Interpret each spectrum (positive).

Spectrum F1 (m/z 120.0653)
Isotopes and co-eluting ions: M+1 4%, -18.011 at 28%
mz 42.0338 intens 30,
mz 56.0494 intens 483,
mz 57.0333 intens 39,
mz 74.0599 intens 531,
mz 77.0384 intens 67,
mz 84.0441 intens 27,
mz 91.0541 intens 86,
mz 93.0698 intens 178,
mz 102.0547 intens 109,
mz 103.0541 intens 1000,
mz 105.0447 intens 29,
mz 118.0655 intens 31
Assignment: Ion formula C4H10NO3+; adduct and structure open. Observed at 740 s. Collision energy 50.

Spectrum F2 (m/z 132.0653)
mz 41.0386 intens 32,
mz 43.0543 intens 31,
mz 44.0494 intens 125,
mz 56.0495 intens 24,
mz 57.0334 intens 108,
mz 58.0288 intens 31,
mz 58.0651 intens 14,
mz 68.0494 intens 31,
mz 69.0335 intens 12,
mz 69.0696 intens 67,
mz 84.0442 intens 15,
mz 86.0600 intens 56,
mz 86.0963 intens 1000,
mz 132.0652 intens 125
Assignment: Ion formula C5H10NO3+; adduct and structure open. Some main peaks are unassigned, so the spectrum may be mixed. The spectrum may be mixed. Observed at 738 s. Collision energy 50.

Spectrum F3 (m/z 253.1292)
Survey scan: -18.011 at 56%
mz 70.0650 intens 1000 C4H8N+,
mz 83.0605 intens 91 C4H7N2+,
mz 110.0712 intens 831 C5H8N3+,
mz 120.9579 intens 87,
mz 156.0763 intens 575 C6H10N3O2+,
mz 235.1198 intens 86
Assignment: Likely Pro-His, O=C(O)C(Cc1cnc[nH]1)NC(=O)C1CCCN1 or a close isomer (C11H16N4O3, [M+H]+). (p = 0.78). Observed at 737 s. Collision energy 50.
Ranked candidates for C11H16N4O3 [M+H]+: Pro-His, O=C(O)C(Cc1cnc[nH]1)NC(=O)C1CCCN1, p=0.78 | something else, p=0.22

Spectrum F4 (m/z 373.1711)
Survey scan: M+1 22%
mz 70.0654 intens 205 C4H8N+,
mz 84.0443 intens 281 C4H6NO+,
mz 84.0806 intens 1000 C5H10N+,
mz 129.1019 intens 408 C6H13N2O+,
mz 139.0866 intens 586 C7H11N2O+,
mz 167.0817 intens 269 C8H11N2O2+,
mz 209.0931 intens 247,
mz 278.8541 intens 190
Assignment: Ion formula probably C15H25N4O7+. (p = 0.80). Observed at 738 s. Collision energy 50.

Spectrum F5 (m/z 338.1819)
mz 60.0556 intens 280,
mz 61.9425 intens 83,
mz 70.0650 intens 838 C4H8N+,
mz 91.0543 intens 237 C7H7+,
mz 116.0706 intens 213 C5H10NO2+,
mz 119.0492 intens 214 C8H7O+,
mz 130.0981 intens 100 C5H12N3O+,
mz 136.0755 intens 1000 C8H10NO+,
mz 158.0924 intens 113 C6H12N3O2+,
mz 175.1187 intens 531 C6H15N4O2+,
mz 206.0923 intens 80 C10H12N3O2+,
mz 321.1543 intens 98,
mz 338.1812 intens 310 precursor
Assignment: Likely Kyotorphin, N=C(N)NCCCC(NC(=O)C(N)Cc1ccc(O)cc1)C(=O)O or a close isomer (C15H23N5O4, [M+H]+). (p = 0.82). Observed at 739 s. Collision energy 50.
Ranked candidates for C15H23N5O4 [M+H]+: Kyotorphin, N=C(N)NCCCC(NC(=O)C(N)Cc1ccc(O)cc1)C(=O)O, p=0.82 | something else, p=0.18

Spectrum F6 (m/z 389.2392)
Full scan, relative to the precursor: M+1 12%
mz 84.0441 intens 42 C4H6NO+,
mz 84.0807 intens 1000 C5H10N+,
mz 86.0964 intens 220 C5H12N+,
mz 129.1020 intens 359 C6H13N2O+,
mz 130.0861 intens 161 C6H12NO2+,
mz 147.1127 intens 115 C6H15N2O2+,
mz 373.9877 intens 31
Assignment: [M+H]+ of C17H32N4O6; a weak lead is Lys-Ile-Glu, CCC(C)C(NC(=O)C(N)CCCCN)C(=O)NC(CCC(=O)O)C(=O)O or something close to it. (p = 0.51). Observed at 737 s. Collision energy 50.
Ranked candidates for C17H32N4O6 [M+H]+: Lys-Ile-Glu, CCC(C)C(NC(=O)C(N)CCCCN)C(=O)NC(CCC(=O)O)C(=O)O, p=0.30 | Lys-Leu-Glu, CC(C)CC(NC(=O)C(N)CCCCN)C(=O)NC(CCC(=O)O)C(=O)O, p=0.11 | something else, p=0.59

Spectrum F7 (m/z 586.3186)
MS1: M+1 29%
mz 70.0651 intens 1000 C4H8N+,
mz 72.9805 intens 170,
mz 84.0808 intens 635 C5H10N+,
mz 127.0866 intens 192 C6H11N2O+,
mz 155.0820 intens 237 C7H11N2O2+,
mz 208.9386 intens 151,
mz 268.9651 intens 149,
mz 540.0610 intens 159
Assignment: Likely formula C25H43N7O9 ([M+H]+, ion C25H44N7O9+). This scan alone may not settle the call. (p = 0.71). Observed at 736 s. Collision energy 50.

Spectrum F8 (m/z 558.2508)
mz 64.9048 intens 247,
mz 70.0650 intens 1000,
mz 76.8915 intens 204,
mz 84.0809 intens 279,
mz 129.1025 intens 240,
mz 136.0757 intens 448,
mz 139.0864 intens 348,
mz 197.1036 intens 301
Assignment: Fragments with one fitting formula: 139.0864 C7H11N2O+, 136.0757 C8H10NO+, 129.1025 C6H13N2O+, 84.0809 C5H10N+, 70.0650 C4H8N+. Commonly read as 136.0757 (tyrosine immonium), 84.0809 (lysine or pipecolate immonium), 70.0650 (proline immonium), though other structures fit. Formula: undetermined. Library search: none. The spectrum may be mixed. Observed at 736 s. Collision energy 50.

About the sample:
Organism: Escherichia coli
MS platform: Thermo Orbitrap Exploris 240
Sample metadata: strain: clinical isolate; material: culture supernatant; dose: 4x MIC; time: 2 h
Study: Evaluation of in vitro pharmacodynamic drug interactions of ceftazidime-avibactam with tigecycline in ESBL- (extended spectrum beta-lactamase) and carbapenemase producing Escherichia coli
